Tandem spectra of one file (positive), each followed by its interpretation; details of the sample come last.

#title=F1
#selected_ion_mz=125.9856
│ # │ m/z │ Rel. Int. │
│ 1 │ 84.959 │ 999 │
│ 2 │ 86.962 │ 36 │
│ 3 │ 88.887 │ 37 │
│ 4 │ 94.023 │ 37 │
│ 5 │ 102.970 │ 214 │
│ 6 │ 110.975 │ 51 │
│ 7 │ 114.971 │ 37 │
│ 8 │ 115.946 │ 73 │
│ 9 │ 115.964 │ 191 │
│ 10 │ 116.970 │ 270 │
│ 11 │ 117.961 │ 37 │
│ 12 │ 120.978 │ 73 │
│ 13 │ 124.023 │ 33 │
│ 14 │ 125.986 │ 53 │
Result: Reads as inorganic or metal-containing ion. (p = 0.80). RT = 14.9 min

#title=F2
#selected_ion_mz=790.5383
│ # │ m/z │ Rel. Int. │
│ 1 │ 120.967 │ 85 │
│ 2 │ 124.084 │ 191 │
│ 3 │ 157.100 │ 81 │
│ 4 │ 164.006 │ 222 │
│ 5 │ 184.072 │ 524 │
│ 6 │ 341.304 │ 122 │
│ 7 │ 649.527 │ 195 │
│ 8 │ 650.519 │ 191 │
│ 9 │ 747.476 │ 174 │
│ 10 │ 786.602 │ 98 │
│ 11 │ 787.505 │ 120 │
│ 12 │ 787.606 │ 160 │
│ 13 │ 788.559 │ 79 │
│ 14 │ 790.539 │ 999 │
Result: Best ion formula, uncertain: C45H77NO8P+. RT = 13.6 min

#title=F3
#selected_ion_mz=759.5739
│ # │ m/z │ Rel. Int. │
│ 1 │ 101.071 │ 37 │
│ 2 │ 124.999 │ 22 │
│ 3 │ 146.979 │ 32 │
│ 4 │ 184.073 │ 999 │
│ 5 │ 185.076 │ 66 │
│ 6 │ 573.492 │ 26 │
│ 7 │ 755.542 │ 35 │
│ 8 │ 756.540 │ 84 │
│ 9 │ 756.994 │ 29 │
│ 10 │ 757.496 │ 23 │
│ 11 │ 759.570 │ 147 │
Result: A weak lead: PC 34:2, C42H80NO8P, [M+H]+. What was isolated is the M+1 isotope of that ion. (p = 0.66). RT = 14.6 min

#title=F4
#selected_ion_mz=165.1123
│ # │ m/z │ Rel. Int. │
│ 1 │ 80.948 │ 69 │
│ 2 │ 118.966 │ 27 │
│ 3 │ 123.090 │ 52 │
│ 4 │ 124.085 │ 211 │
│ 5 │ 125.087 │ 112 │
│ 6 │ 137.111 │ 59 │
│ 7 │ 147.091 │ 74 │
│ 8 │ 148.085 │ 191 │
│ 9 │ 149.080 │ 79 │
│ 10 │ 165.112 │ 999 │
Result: Best ion formula, uncertain: C8H13N4+. A better scan would help confirm this. RT = 13.2 min

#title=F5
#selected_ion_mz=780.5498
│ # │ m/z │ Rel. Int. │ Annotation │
│ 1 │ 86.095 │ 44 │ C5H12N+ │
│ 2 │ 146.980 │ 361 │ C2H5NaO4P+ │
│ 3 │ 184.072 │ 209 │  │
│ 4 │ 386.290 │ 39 │  │
│ 5 │ 575.507 │ 47 │  │
│ 6 │ 576.505 │ 87 │  │
│ 7 │ 577.516 │ 57 │  │
│ 8 │ 597.476 │ 135 │  │
│ 9 │ 598.486 │ 120 │  │
│ 10 │ 599.484 │ 46 │  │
│ 11 │ 721.483 │ 244 │  │
│ 12 │ 722.476 │ 71 │  │
│ 13 │ 776.560 │ 60 │  │
│ 14 │ 780.547 │ 999 │ C42H80NNaO8P+ (precursor) │
Result: Probably PC 34:2, C42H80NO8P, as [M+Na]+. (p = 0.89). RT = 13.8 min

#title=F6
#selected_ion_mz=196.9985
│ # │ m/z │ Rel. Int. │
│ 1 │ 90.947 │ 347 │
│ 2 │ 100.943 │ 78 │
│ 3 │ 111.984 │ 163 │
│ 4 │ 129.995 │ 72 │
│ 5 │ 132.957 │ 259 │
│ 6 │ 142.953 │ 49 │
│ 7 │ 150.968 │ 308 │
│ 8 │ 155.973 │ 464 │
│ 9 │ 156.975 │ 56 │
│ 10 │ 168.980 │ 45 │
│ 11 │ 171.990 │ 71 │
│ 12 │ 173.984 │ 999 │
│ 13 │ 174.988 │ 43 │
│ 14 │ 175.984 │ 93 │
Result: Reads as inorganic or metal-containing ion. (p = 0.80). RT = 15.0 min

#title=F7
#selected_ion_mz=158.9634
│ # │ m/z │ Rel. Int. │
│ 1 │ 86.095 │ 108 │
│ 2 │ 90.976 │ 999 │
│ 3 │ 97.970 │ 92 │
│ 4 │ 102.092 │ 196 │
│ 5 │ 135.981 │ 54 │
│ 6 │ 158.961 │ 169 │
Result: Reads as inorganic or metal-containing ion. (p = 0.65). RT = 14.7 min

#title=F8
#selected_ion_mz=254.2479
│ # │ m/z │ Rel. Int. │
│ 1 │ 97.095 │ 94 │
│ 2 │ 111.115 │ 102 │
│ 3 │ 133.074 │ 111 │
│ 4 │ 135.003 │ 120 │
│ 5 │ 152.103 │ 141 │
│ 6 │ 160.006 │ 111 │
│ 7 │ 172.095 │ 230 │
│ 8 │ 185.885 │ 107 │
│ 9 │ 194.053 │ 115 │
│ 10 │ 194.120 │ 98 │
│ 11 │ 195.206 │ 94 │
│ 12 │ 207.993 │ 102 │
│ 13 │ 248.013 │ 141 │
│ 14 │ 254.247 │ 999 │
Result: Best ion formula, uncertain: C16H32NO+. A better scan would help confirm this. RT = 14.5 min

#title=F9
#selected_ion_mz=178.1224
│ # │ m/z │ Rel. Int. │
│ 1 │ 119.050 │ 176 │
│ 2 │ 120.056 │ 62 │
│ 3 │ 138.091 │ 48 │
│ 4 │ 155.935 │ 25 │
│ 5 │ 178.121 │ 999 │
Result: C11H16NO+; most likely C11H15NO as [M+H]+. No structure assigned. RT = 13.6 min

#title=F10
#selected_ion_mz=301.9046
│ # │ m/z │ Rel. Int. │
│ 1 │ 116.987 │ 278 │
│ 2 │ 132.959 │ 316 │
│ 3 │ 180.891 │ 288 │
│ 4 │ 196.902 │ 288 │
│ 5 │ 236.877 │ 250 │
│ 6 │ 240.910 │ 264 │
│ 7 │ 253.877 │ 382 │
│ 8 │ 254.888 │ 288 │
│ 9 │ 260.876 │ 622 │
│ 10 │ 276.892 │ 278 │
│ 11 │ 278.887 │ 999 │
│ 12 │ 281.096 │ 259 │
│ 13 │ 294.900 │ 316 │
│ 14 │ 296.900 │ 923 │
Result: Reads as inorganic or metal-containing ion. (p = 0.65). RT = 15.0 min

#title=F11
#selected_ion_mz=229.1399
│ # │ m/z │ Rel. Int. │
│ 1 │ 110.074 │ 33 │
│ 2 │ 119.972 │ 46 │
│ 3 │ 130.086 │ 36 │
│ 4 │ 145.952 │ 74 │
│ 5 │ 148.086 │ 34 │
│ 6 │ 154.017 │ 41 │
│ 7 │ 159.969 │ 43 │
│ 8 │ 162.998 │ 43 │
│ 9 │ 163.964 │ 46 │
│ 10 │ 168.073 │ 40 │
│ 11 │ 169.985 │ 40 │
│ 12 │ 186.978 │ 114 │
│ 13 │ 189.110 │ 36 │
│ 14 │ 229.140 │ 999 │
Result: Small ions: 148.086 C8H10N3+. RT = 13.3 min

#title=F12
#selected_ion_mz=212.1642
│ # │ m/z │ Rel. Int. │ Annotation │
│ 1 │ 84.078 │ 53 │  │
│ 2 │ 88.041 │ 21 │  │
│ 3 │ 101.070 │ 21 │  │
│ 4 │ 128.109 │ 41 │  │
│ 5 │ 130.085 │ 999 │ C6H12NO2+ (C6H10 lost) │
│ 6 │ 131.086 │ 26 │  │
│ 7 │ 146.096 │ 32 │  │
│ 8 │ 153.974 │ 25 │  │
│ 9 │ 167.064 │ 25 │  │
│ 10 │ 170.191 │ 88 │  │
│ 11 │ 174.096 │ 28 │  │
│ 12 │ 212.164 │ 884 │ C12H22NO2+ (precursor) │
Result: The ion is C12H22NO2+. A better scan would help confirm this. (p = 0.97). RT = 14.6 min.
Structure candidates for C12H21NO2 [M+H]+, most likely first: 22% 1-cyclohexylpiperidine-2-carboxylic acid, O=C(O)C1CCCCN1C1CCCCC1 | 18% 1-(cyclohexylamino)cyclopentane-1-carboxylic acid, O=C(O)C1(NC2CCCCC2)CCCC1 | 4% cyclohexyl piperidine-2-carboxylate, O=C(OC1CCCCC1)C1CCCCN1 | 56% none of these

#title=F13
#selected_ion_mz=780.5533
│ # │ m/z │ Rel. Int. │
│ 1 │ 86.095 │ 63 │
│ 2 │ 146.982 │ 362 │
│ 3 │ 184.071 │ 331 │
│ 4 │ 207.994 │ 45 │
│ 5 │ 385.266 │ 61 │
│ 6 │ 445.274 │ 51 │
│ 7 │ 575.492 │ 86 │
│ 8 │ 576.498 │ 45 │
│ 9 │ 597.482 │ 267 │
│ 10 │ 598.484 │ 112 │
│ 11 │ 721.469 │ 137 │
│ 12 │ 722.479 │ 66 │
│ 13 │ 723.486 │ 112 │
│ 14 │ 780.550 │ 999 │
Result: Best ion formula, uncertain: C44H79NO8P+. RT = 14.6 min

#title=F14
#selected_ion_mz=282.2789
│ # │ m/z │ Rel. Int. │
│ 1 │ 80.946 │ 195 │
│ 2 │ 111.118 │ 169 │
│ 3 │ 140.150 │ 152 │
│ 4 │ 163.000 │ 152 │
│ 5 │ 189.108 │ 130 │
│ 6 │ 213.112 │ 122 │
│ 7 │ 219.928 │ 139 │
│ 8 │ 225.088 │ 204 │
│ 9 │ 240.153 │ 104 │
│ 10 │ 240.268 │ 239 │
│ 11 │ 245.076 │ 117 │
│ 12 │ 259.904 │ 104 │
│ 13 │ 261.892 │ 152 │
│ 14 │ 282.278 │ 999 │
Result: The ion is C18H36NO+. Some main peaks are unassigned, so the spectrum may be mixed. RT = 14.0 min

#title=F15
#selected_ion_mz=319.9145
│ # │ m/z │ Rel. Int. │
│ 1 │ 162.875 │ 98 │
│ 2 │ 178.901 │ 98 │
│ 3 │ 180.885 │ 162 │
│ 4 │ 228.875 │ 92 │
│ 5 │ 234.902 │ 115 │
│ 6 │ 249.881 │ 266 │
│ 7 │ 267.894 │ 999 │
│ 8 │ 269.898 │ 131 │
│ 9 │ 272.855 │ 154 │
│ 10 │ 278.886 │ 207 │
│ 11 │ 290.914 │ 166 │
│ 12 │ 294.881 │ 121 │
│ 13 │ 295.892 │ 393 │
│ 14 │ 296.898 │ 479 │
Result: Reads as inorganic or metal-containing ion. (p = 0.65). RT = 15.0 min

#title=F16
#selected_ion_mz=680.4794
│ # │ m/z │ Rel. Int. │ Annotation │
│ 1 │ 327.079 │ 66 │  │
│ 2 │ 383.135 │ 124 │  │
│ 3 │ 439.199 │ 342 │ C26H32O4P+ │
│ 4 │ 440.209 │ 78 │  │
│ 5 │ 495.264 │ 383 │ C30H40O4P+ │
│ 6 │ 496.269 │ 196 │ C30H41O4P+• │
│ 7 │ 551.325 │ 400 │ C34H48O4P+ │
│ 8 │ 552.334 │ 125 │ C34H49O4P+• │
│ 9 │ 607.396 │ 465 │  │
│ 10 │ 608.390 │ 232 │  │
│ 11 │ 663.451 │ 999 │ C42H64O4P+ (NH3 lost) │
│ 12 │ 664.463 │ 460 │  │
│ 13 │ 665.455 │ 145 │  │
│ 14 │ 677.404 │ 128 │  │
Result: Tentatively Tris(2,4-di-tert-butylphenyl)phosphate, CC(C)(C)c1ccc(OP(=O)(Oc2ccc(C(C)(C)C)cc2C(C)(C)C)Oc2ccc(C(C)(C)C)cc2C(C)(C)C)c(C(C)(C)C)c1 (C42H63O4P, [M+NH4]+). (p = 0.60). RT = 13.4 min.
Structure candidates for C42H63O4P [M+NH4]+, most likely first: 60% Tris(2,4-di-tert-butylphenyl)phosphate, CC(C)(C)c1ccc(OP(=O)(Oc2ccc(C(C)(C)C)cc2C(C)(C)C)Oc2ccc(C(C)(C)C)cc2C(C)(C)C)c(C(C)(C)C)c1 | 40% none of these

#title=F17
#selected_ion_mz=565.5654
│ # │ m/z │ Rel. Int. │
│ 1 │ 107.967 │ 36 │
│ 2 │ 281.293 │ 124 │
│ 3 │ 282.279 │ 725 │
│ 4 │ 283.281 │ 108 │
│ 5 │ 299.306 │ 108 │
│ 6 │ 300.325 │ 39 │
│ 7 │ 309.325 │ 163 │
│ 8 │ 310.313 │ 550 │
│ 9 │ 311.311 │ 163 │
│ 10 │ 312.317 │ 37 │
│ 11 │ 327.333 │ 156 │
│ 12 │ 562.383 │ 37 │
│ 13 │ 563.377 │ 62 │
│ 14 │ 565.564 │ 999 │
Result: Best ion formula, uncertain: C36H73N2O2+. The call may need more than this one scan. RT = 14.3 min

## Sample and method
Organism or sample type: Mus musculus
MS platform: Bruker impact HD (Q-TOF)
Study design: Maternal and fetal metabolites of pregnant mice at embryonic day 16.5 were profiled by LC-MS.
Time: embryonic day 16.5
Dataset: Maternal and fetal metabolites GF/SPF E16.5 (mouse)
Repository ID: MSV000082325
